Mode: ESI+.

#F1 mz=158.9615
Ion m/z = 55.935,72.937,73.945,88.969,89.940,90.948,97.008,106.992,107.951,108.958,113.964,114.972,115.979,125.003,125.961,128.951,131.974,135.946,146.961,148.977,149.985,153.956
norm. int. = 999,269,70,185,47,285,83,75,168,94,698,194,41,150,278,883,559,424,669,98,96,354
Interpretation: Reads as inorganic or metal-containing ion. It comes off at 0.0 min.

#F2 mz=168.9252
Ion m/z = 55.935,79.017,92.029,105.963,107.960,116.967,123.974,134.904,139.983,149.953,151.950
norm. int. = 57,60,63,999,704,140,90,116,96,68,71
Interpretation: Reads as inorganic or metal-containing ion. It comes off at 0.2 min.

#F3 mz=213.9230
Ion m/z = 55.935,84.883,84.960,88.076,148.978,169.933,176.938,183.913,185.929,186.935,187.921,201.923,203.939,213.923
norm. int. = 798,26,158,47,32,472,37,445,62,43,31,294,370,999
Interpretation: Reads as inorganic or metal-containing ion. It comes off at 0.2 min.

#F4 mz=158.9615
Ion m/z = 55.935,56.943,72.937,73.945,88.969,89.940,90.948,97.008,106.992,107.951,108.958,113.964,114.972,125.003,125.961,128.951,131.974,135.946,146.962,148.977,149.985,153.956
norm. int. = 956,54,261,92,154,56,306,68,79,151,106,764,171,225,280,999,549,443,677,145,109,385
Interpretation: Reads as inorganic or metal-containing ion. It comes off at 1.1 min.

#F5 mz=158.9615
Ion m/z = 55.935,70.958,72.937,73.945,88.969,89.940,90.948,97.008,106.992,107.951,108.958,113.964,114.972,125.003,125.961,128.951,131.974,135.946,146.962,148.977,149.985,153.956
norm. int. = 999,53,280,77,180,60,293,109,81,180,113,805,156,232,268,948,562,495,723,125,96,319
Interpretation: Reads as inorganic or metal-containing ion. It comes off at 1.6 min.

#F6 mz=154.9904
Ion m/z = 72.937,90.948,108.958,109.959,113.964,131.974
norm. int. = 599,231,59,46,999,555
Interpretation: Reads as inorganic or metal-containing ion. It comes off at 2.2 min.

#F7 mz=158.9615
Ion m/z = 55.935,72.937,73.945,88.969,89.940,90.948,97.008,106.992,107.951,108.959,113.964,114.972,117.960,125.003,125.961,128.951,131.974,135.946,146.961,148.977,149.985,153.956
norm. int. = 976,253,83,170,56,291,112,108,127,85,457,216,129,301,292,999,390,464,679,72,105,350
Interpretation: Reads as inorganic or metal-containing ion. It comes off at 2.6 min.

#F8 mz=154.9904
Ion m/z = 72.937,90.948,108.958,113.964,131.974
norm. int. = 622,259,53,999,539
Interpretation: Reads as inorganic or metal-containing ion. It comes off at 2.7 min.

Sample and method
Acquired on: Q Exactive
Run type: blank
Method: C18 RP-UHPLC Q Exactive positive
Project: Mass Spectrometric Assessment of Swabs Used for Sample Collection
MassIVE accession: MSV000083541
